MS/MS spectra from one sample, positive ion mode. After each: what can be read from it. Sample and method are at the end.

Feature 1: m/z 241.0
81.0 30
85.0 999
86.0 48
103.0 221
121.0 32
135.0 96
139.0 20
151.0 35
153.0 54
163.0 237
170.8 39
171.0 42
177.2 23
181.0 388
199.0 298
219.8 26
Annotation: Reads as inorganic or metal-containing ion. Estimated probability 0.80. Observed at 507 s.

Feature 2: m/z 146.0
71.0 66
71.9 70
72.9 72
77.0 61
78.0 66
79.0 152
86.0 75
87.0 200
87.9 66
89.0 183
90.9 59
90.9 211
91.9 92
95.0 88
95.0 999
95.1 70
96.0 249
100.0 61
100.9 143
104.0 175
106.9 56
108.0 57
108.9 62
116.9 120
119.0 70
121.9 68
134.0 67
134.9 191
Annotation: Reads as inorganic or metal-containing ion. A better scan would help confirm this. Estimated probability 0.73. Observed at 508 s.

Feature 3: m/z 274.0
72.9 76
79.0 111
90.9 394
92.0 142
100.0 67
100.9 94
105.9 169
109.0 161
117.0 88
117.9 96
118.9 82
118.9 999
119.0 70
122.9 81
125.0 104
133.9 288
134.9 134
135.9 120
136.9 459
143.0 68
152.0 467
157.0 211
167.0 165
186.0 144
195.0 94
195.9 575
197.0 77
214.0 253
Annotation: Reads as inorganic or metal-containing ion. A better scan would help confirm this. Estimated probability 0.66. Observed at 501 s.

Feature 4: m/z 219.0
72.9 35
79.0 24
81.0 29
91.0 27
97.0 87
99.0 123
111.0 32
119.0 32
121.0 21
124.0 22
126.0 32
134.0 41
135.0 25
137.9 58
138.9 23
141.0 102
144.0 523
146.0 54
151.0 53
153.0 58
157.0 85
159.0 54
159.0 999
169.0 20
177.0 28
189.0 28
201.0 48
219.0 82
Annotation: Reads as inorganic or metal-containing ion. A better scan would help confirm this. Estimated probability 0.73. Observed at 502 s.

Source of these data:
Instrument: Maxis II HD Bruker q-TOF
Run type: standard
Project: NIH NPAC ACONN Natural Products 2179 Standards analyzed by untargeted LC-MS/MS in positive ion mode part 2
Tags: Standards, Natural Products, NIH, Spectral libraries, Pure compounds
